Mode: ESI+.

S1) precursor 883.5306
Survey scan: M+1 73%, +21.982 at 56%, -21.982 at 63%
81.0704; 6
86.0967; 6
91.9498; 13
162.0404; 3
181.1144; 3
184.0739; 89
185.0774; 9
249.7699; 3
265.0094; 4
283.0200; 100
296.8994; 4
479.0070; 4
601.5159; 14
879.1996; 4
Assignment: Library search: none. Formula: undetermined. By mass alone: 86.0967 C5H12N+, 81.0704 C6H9+. RT = 8.3 min Energy setting: 27.5.

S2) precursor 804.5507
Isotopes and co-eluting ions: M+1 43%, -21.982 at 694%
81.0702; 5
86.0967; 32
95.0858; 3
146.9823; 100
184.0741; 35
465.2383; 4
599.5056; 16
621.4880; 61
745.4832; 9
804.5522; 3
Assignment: Tentatively the lipid PC 36:4 (C44H80NO8P, [M+Na]+). (p = 0.58). RT = 8.3 min Energy setting: 27.5.
Peak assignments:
  m/z 81.0702 C6H9+
  m/z 86.0967 C5H12N+
  m/z 146.9823 C2H5NaO4P+
  m/z 745.4832 C41H71NaO8P+ (C3H9N lost)
  m/z 804.5522 C44H80NNaO8P+ (precursor)

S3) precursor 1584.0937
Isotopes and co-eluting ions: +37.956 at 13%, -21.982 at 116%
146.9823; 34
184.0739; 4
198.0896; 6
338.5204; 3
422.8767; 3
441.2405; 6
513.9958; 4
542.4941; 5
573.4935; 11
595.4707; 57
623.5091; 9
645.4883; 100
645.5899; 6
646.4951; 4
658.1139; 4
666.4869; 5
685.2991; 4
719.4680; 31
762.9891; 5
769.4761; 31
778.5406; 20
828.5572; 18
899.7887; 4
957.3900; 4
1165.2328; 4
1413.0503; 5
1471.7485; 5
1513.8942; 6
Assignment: Ion formula probably C90H157N2O16P2+. This ion alone may not settle the call. Much of the strong signal is not assigned to this ion. RT = 8.3 min Energy setting: 27.5.

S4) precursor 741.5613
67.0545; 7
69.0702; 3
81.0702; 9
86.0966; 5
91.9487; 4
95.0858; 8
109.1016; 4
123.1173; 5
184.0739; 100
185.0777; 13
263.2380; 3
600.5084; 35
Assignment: Probably PC O-34:4, C42H78NO7P, as [M+H]+. What was isolated is the M+1 isotope of that ion. (p = 0.80) The spectrum may be mixed. RT = 8.4 min Energy setting: 27.5.

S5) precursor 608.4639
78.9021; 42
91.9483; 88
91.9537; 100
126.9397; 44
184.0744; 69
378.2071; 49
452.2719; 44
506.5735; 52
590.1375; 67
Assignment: Ion formula probably C32H67NO7P+. Much of the strong signal is not assigned to this ion. RT = 8.5 min Energy setting: 27.5.

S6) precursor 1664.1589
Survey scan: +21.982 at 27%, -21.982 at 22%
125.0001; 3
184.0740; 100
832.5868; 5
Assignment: Lipid PC 40:7 (C48H82NO8P, [2M+H]+); chains and positions are not fixed. This ion alone may not settle the call. (p = 0.92). RT = 8.7 min Energy setting: 27.5.
Peak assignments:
  m/z 184.0740 C5H15NO4P+

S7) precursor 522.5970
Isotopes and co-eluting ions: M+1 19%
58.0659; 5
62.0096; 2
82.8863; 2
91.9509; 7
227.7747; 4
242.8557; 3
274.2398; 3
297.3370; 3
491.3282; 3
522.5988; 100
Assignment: Ion formula probably C36H76N+. RT = 8.8 min Energy setting: 27.5.

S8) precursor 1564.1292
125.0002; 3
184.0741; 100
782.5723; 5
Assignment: Probably PC 36:4, C44H80NO8P, as [2M+H]+. This ion alone may not settle the call. (p = 0.85). RT = 8.8 min Energy setting: 27.5.
Peak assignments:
  m/z 184.0741 C5H15NO4P+

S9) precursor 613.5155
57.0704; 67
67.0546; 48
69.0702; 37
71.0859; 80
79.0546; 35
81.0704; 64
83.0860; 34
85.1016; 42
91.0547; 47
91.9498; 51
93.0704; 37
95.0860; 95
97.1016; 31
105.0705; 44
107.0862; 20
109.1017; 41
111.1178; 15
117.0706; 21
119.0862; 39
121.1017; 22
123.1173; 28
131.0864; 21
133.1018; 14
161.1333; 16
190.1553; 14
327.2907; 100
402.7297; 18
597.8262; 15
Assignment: Ion formula probably C40H69O4+. RT = 8.9 min Energy setting: 27.5.
Peak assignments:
  m/z 57.0704 C4H9+
  m/z 67.0546 C5H7+
  m/z 69.0702 C5H9+
  m/z 71.0859 C5H11+
  m/z 79.0546 C6H7+
  m/z 81.0704 C6H9+
  m/z 83.0860 C6H11+
  m/z 85.1016 C6H13+
  m/z 91.0547 C7H7+
  m/z 93.0704 C7H9+
  m/z 95.0860 C7H11+
  m/z 97.1016 C7H13+
  m/z 105.0705 C8H9+
  m/z 107.0862 C8H11+
  m/z 109.1017 C8H13+
  m/z 111.1178 C8H15+
  m/z 117.0706 C9H9+
  m/z 119.0862 C9H11+
  m/z 121.1017 C9H13+
  m/z 123.1173 C9H15+
  m/z 131.0864 C10H11+
  m/z 133.1018 C10H13+
  m/z 161.1333 C12H17+
  m/z 327.2907 C20H39O3+

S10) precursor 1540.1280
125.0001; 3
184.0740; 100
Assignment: Ion formula probably C86H161N2O16P2+. RT = 8.9 min Energy setting: 27.5.
Peak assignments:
  m/z 184.0740 C5H15NO4P+

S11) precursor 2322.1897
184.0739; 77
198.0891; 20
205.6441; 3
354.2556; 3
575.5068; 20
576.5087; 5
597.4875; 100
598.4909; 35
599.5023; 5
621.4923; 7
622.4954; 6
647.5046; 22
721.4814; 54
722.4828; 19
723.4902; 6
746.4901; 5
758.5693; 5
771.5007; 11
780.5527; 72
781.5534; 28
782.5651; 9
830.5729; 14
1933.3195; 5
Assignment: Reads as multiply charged ion. This ion alone may not settle the call. (p = 0.90) The spectrum may be mixed. RT = 9.1 min Energy setting: 27.5.

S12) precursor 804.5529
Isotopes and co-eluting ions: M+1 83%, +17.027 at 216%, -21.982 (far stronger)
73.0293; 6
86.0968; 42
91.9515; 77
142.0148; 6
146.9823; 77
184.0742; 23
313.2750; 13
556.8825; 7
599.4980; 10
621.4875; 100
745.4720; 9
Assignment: Probably PC 36:4, C44H80NO8P, as [M+Na]+. (p = 0.77). RT = 9.2 min Energy setting: 27.5.
Peak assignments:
  m/z 73.0293 C3H5O2+
  m/z 86.0968 C5H12N+
  m/z 142.0148 C5H4NO4+
  m/z 146.9823 C2H5NaO4P+
  m/z 313.2750 C19H37O3+

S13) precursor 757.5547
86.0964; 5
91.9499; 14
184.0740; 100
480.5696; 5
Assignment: Probably PC 34:3, C42H78NO8P, as [M+H]+. What was isolated is the M+1 isotope of that ion. (p = 0.80) The spectrum may be mixed. RT = 9.2 min Energy setting: 27.5.

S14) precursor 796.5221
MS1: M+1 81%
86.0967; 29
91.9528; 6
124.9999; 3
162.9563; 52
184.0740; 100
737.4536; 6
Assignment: Probably PC 34:2, C42H80NO8P, as [M+K]+. This ion alone may not settle the call. (p = 0.76). RT = 9.2 min Energy setting: 27.5.
Peak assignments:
  m/z 86.0967 C5H12N+
  m/z 162.9563 C2H5KO4P+
  m/z 737.4536 C39H71KO8P+ (C3H9N lost)

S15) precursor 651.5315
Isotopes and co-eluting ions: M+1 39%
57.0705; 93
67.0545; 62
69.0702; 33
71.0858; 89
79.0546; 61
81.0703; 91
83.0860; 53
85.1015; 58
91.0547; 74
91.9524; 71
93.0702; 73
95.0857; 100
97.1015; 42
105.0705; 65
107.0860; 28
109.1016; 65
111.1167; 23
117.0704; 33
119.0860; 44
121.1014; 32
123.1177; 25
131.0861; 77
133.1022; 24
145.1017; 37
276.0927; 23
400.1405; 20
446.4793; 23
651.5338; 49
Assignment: Ion formula probably C43H71O4+. RT = 9.4 min Energy setting: 27.5.
Peak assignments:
  m/z 57.0705 C4H9+
  m/z 67.0545 C5H7+
  m/z 69.0702 C5H9+
  m/z 71.0858 C5H11+
  m/z 79.0546 C6H7+
  m/z 81.0703 C6H9+
  m/z 83.0860 C6H11+
  m/z 85.1015 C6H13+
  m/z 91.0547 C7H7+
  m/z 93.0702 C7H9+
  m/z 95.0857 C7H11+
  m/z 97.1015 C7H13+
  m/z 105.0705 C8H9+
  m/z 107.0860 C8H11+
  m/z 109.1016 C8H13+
  m/z 111.1167 C8H15+
  m/z 117.0704 C9H9+
  m/z 119.0860 C9H11+
  m/z 121.1014 C9H13+
  m/z 123.1177 C9H15+
  m/z 131.0861 C10H11+
  m/z 133.1022 C10H13+
  m/z 145.1017 C11H13+
  m/z 651.5338 C43H71O4+ (precursor)

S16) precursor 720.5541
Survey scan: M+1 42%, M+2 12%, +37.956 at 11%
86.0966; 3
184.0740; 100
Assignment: C39H79NO8P+; most likely C39H78NO8P as [M+H]+. No structure assigned. Likely class: Glycerophospholipids. (p = 0.92). RT = 9.5 min Energy setting: 27.5.
Peak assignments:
  m/z 184.0740 C5H15NO4P+

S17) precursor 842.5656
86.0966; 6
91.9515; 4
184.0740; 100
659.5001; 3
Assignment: Ion formula probably C47H82NNaO8P+. (p = 0.82) The spectrum may be mixed. RT = 9.6 min Energy setting: 27.5.
Peak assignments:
  m/z 86.0966 C5H12N+

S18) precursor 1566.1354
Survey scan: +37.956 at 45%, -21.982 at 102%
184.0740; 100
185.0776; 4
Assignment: Ion formula probably C86H164N2NaO16P2+. RT = 9.6 min Energy setting: 27.5.

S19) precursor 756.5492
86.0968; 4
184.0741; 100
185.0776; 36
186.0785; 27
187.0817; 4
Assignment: C42H79NO8P+; most likely C42H78NO8P as [M+H]+. No structure assigned. This scan alone may not settle the call. (p = 0.84) The spectrum may be mixed. RT = 9.6 min Energy setting: 27.5.
Peak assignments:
  m/z 86.0968 C5H12N+
  m/z 184.0741 C5H15NO4P+

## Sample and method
Organism or sample type: Mus musculus
Acquired on: Thermo Q Exactive Orbitrap
Medium: control diet
Material: blood plasma
Treatment: dimethyl fumarate
This injection: chromatography: Reversed phase; Thermo Acclaim C30 (150 x 2.1mm,3um); diet: ctrl; sample source: Plasma
Project: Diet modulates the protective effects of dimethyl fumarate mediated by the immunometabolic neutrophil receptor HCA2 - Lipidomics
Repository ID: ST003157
